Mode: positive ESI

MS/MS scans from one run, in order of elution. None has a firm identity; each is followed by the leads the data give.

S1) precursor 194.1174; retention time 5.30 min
[[58.0656, 15] <C3H8N+ loss of C8H8O2>|[89.0598, 3]|[107.0493, 2] <C7H7O+ loss of C4H9NO>|[135.0440, 52] <C8H7O2+ loss of C3H9N>|[136.0477, 1]|[149.0598, 1]|[170.9580, 1]|[194.1175, 100] <precursor>]
-> Tentatively (4-carboxyphenyl)methyl-trimethylazanium, C[N+](C)(C)Cc1ccc(C(=O)O)cc1 (C11H16NO2, [M]+).
Chance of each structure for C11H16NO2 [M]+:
  (4-carboxyphenyl)methyl-trimethylazanium, C[N+](C)(C)Cc1ccc(C(=O)O)cc1, p=0.58
  (3-carboxyphenyl)methyl-trimethylazanium, C[N+](C)(C)Cc1cccc(C(=O)O)c1, p=0.06
  not listed, p=0.36

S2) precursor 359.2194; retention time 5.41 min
[[50.0100, 1]|[90.9768, 2]|[93.0698, 2] <C7H9+>|[95.0858, 1] <C7H11+>|[95.1325, 1]|[105.0698, 14] <C8H9+>|[106.0732, 6]|[121.1013, 1] <C9H13+>|[126.0217, 5]|[206.9274, 1]|[224.9394, 1]|[231.1662, 1]|[359.2196, 100] <precursor>]
-> Ion formula probably C20H32NaO4+.
Chance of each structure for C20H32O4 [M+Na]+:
  Dihydroflexibilide, CC1=CCCC(C)(O)C2CC(CCC3(C)OC3CC1)C(C)C(=O)O2, p=0.10
  not listed, p=0.90

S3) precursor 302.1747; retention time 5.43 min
[[57.0340, 19] <C3H5O+>|[81.0700, 5] <C6H9+>|[84.9600, 4]|[90.9766, 14]|[107.0855, 13] <C8H11+ loss of C10H13NO3>|[125.0963, 6] <C8H13O+ loss of C10H11NO2>|[153.0910, 91] <C9H13O2+ loss of C9H11NO>|[153.1268, 4] <C10H17O+ loss of C8H7NO2>|[154.0943, 4]|[163.1123, 5] <C11H15O+ loss of C7H9NO2>|[165.1283, 5] <C11H17O+ loss of C7H7NO2>|[181.1224, 31] <C11H17O2+ loss of C7H7NO>|[209.1173, 22] <C12H17O3+ loss of C6H7N>|[228.1384, 12] <C15H18NO+ loss of C3H6O2>|[237.9086, 4]|[256.8835, 4]|[284.1643, 26] <C18H22NO2+ loss of H2O>|[302.1744, 100] <precursor>]
-> The ion is C18H24NO3+. A better scan would help confirm this.

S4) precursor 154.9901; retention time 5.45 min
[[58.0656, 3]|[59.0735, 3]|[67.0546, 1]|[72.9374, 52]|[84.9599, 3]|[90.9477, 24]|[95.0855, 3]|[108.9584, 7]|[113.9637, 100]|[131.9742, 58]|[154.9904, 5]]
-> Reads as inorganic or metal-containing ion.

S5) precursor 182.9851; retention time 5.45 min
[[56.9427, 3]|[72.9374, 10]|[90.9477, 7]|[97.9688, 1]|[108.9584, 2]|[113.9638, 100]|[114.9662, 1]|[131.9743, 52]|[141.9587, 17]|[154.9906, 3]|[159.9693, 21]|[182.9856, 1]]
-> Reads as inorganic or metal-containing ion.

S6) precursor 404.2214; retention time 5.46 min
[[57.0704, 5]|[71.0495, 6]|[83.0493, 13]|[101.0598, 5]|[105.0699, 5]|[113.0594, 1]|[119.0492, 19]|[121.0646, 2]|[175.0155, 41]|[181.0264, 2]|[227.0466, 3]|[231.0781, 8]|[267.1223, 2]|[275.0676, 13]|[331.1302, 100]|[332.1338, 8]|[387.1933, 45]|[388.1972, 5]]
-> Reads as metal adduct ion.

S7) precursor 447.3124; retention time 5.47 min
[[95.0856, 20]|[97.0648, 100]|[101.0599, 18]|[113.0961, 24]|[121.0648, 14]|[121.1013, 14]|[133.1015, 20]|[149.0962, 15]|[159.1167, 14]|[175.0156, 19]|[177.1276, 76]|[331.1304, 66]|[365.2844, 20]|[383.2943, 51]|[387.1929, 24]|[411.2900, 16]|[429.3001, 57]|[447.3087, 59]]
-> Fragments with one fitting formula: 159.1167 C12H15+, 149.0962 C10H13O+, 133.1015 C10H13+, 121.1013 C9H13+, 121.0648 C8H9O+, 113.0961 C7H13O+, 101.0599 C5H9O2+, 97.0648 C6H9O+, 95.0856 C7H11+.

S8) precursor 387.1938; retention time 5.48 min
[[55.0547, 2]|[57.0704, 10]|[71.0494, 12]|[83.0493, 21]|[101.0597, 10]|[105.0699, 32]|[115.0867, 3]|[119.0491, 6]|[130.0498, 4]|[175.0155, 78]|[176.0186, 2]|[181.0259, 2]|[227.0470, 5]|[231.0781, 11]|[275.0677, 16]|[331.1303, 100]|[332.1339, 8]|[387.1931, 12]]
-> Precursor loses C4H8 to 331.1303. Fragments with one fitting formula: 105.0699 C8H9+, 101.0597 C5H9O2+, 83.0493 C5H7O+, 71.0494 C4H7O+, 57.0704 C4H9+.

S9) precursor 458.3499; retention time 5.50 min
[[60.0812, 16] <C3H10N+>|[64.9865, 3]|[71.0859, 4]|[81.0705, 3]|[85.0285, 100] <C4H5O2+>|[109.1016, 4] <C8H13+>|[121.1013, 5] <C9H13+>|[144.1023, 5] <C7H14NO2+>|[152.9408, 3]|[303.9463, 4]|[315.2528, 17] <C18H35O4+ loss of C7H13NO2>|[458.3479, 90] <precursor>]
-> A weak lead: CAR 18:1;O2, C25H47NO6, [M+H]+.

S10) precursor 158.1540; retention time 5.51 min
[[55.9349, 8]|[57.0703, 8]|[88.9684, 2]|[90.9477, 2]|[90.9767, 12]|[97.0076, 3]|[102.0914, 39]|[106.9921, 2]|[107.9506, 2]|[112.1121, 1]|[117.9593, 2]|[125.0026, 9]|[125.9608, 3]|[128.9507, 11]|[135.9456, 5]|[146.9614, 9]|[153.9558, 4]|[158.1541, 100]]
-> Likely formula C9H19NO ([M+H]+, ion C9H20NO+).

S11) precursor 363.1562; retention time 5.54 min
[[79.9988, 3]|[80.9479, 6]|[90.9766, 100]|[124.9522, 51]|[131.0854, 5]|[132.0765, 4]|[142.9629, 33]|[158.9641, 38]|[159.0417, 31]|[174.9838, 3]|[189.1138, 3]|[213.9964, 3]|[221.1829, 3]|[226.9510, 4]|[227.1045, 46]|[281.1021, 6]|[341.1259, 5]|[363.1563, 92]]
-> Ion formula probably C21H24NaO4+. A better scan would help confirm this. Much of the strong signal is not assigned to this ion.

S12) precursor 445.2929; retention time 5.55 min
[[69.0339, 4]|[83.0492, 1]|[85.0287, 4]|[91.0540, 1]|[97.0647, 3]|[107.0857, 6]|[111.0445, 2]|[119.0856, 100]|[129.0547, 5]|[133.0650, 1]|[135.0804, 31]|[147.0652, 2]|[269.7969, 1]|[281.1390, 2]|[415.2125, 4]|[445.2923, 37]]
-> Candidate ion formulas, none certain: C27H41O5+ (92% of fragment height). Fragments with one fitting formula: 135.0804 C9H11O+, 129.0547 C6H9O3+, 119.0856 C9H11+, 107.0857 C8H11+.

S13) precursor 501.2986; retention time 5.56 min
[[67.0548, 10] <C5H7+>|[79.0548, 7] <C6H7+>|[81.0699, 10] <C6H9+>|[86.0602, 27] <C4H8NO+>|[93.0699, 7] <C7H9+>|[98.0602, 7] <C5H8NO+>|[107.0853, 7] <C8H11+>|[115.0865, 28] <C5H11N2O+>|[119.0855, 10] <C9H11+>|[121.1018, 6] <C9H13+>|[149.0748, 9] <C5H13N2OS+>|[163.1484, 13] <C12H19+>|[276.1945, 21]|[371.2372, 100] <C19H35N2O3S+ loss of C6H10O3>|[483.2899, 34] <C25H43N2O5S+ loss of H2O>]
-> Ion formula probably C25H45N2O6S+.
Chance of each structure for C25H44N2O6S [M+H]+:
  CCCCCC=CCC=CCC(O)CC(=O)SCCNC(=O)CCNC(=O)C(O)C(C)(C)CO (in silico), p=0.11
  not listed, p=0.89

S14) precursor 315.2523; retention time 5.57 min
[[67.0546, 52] <C5H7+>|[69.0702, 23] <C5H9+>|[71.0858, 45] <C5H11+>|[81.0700, 91] <C6H9+>|[85.1013, 44] <C6H13+>|[95.0855, 92] <C7H11+>|[99.0805, 48] <C6H11O+>|[107.0854, 20] <C8H11+>|[109.1012, 32] <C8H13+>|[113.0961, 57] <C7H13O+>|[121.1013, 21] <C9H13+ loss of C9H22O4>|[123.1168, 18] <C9H15+ loss of C9H20O4>|[133.1012, 29] <C10H13+ loss of C8H22O4>|[137.1325, 20] <C10H17+ loss of C8H18O4>|[147.1169, 24] <C11H15+ loss of C7H20O4>|[149.0599, 47]|[149.1325, 31] <C11H17+ loss of C7H18O4>|[279.2315, 100] <C18H31O2+ loss of 2 H2O>]
-> Likely formula C18H34O4 ([M+H]+, ion C18H35O4+).

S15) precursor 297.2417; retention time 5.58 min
[[67.0546, 33] <C5H7+>|[71.0858, 47] <C5H11+>|[81.0700, 62] <C6H9+>|[84.9597, 18]|[85.1013, 30] <C6H13+>|[95.0855, 54] <C7H11+>|[99.0805, 50] <C6H11O+ loss of C12H22O2>|[107.0857, 19] <C8H11+ loss of C10H22O3>|[109.1012, 27] <C8H13+ loss of C10H20O3>|[113.0962, 33] <C7H13O+ loss of C11H20O2>|[121.1011, 17] <C9H13+ loss of C9H20O3>|[133.1013, 18] <C10H13+ loss of C8H20O3>|[147.1168, 24] <C11H15+ loss of C7H18O3>|[204.9329, 26]|[232.9281, 100]|[250.9388, 68]|[261.2209, 17] <C18H29O+ loss of 2 H2O>|[279.2315, 72] <C18H31O2+ loss of H2O>]
-> The ion is C18H33O3+.

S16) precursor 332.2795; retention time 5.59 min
[[67.0546, 18] <C5H7+>|[71.0859, 16] <C5H11+>|[81.0699, 29] <C6H9+>|[85.1013, 17] <C6H13+>|[95.0855, 37] <C7H11+>|[99.0806, 19] <C6H11O+>|[109.1013, 21] <C8H13+>|[113.0960, 24] <C7H13O+>|[121.1011, 15] <C9H13+>|[133.1012, 10] <C10H13+ loss of C8H25NO4>|[135.0027, 44]|[135.1169, 22] <C10H15+ loss of C8H23NO4>|[137.1323, 13] <C10H17+ loss of C8H21NO4>|[149.0598, 100]|[149.1327, 16] <C11H17+ loss of C7H21NO4>|[279.2316, 78] <C18H31O2+ loss of 2 H2O + NH3>|[280.2354, 11]|[315.1936, 13]]
-> Likely formula C18H34O4 ([M+NH4]+, ion C18H38NO4+).

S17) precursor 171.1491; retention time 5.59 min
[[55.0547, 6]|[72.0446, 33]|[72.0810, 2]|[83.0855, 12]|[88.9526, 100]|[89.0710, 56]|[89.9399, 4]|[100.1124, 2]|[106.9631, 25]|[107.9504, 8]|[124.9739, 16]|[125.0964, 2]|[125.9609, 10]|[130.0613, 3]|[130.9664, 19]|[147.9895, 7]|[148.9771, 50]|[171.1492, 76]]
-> Likely formula C9H18N2O ([M+H]+, ion C9H19N2O+). Much of the strong signal is not assigned to this ion.

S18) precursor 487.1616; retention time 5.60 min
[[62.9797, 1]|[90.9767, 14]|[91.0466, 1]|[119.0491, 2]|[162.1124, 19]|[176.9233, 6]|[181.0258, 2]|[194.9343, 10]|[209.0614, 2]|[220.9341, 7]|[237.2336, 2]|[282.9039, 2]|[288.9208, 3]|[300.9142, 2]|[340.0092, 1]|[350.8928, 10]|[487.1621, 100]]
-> Ion formula probably C20H34NaO8P2+. Another ion of the same compound would help confirm this.

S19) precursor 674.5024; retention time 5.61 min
[[57.0339, 7] <C3H5O+>|[59.0496, 100] <C3H7O+>|[60.0530, 1]|[101.0958, 1]|[104.1069, 1]|[115.0752, 5] <C6H11O2+>|[117.0910, 36] <C6H13O2+>|[118.0946, 1]|[175.1331, 14] <C9H19O3+>|[184.0736, 1]|[233.1750, 6] <C12H25O4+>|[350.7289, 1]|[371.4464, 1]|[447.3515, 2]]
-> [M+NH4]+ of C33H68O12, probably PPG (11), CC(O)COC(C)COC(C)COC(C)COC(C)COC(C)COC(C)COC(C)COC(C)COC(C)COC(C)CO.
Chance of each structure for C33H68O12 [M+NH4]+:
  PPG (11), CC(O)COC(C)COC(C)COC(C)COC(C)COC(C)COC(C)COC(C)COC(C)COC(C)COC(C)CO, p=0.83
  not listed, p=0.17

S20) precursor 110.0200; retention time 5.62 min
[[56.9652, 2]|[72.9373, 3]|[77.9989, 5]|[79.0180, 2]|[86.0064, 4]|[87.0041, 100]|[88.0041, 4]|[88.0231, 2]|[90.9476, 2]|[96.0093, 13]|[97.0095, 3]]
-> Reads as magnesium adduct ion (MgC2H4N3O+). A better scan would help confirm this.

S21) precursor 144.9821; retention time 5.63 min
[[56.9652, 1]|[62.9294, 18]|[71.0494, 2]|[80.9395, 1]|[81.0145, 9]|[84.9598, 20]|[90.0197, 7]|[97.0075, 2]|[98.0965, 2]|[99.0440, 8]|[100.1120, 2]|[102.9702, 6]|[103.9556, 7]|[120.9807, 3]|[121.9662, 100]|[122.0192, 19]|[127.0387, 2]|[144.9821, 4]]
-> Reads as inorganic or metal-containing ion.

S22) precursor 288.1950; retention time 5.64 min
[[57.0339, 31] <C3H5O+>|[71.0494, 9] <C4H7O+>|[90.9766, 25]|[94.0651, 3]|[106.0651, 7] <C7H8N+ loss of C11H18O2>|[125.0960, 35] <C8H13O+ loss of C10H13NO>|[146.0964, 26] <C10H12N+ loss of C8H14O2>|[162.1277, 16] <C11H16N+ loss of C7H10O2>|[164.1069, 9] <C10H14NO+ loss of C8H12O>|[171.1041, 3]|[172.1121, 12] <C12H14N+ loss of C6H12O2>|[200.1433, 100] <C14H18N+ loss of C4H8O2>|[201.1467, 6]|[218.1541, 56] <C14H20NO+ loss of C4H6O>|[219.1574, 3]|[220.9346, 6]|[232.1695, 14] <C15H22NO+ loss of C3H4O>|[288.1953, 20] <precursor>]
-> Ion formula probably C18H26NO2+. A better scan would help confirm this.

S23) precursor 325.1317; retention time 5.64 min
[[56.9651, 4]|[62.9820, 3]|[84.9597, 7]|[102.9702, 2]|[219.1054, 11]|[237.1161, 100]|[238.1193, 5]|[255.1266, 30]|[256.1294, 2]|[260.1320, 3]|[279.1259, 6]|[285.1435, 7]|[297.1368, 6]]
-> Reads as calcium adduct ion (CaC15H25O5+).

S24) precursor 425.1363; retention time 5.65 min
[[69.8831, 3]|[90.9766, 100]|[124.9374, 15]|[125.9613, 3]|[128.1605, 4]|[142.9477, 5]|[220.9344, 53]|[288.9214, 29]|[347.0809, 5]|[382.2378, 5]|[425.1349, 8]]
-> Ion formula probably C22H26KO6+. Another ion of the same compound would help confirm this. Much of the strong signal is not assigned to this ion.

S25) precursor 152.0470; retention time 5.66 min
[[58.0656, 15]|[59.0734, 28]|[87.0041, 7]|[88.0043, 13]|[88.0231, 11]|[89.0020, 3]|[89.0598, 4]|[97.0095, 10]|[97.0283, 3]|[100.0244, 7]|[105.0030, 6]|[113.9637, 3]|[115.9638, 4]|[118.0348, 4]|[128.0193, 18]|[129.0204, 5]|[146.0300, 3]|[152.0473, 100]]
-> Ion formula probably C6H11KNO+. Another ion of the same compound would help confirm this.
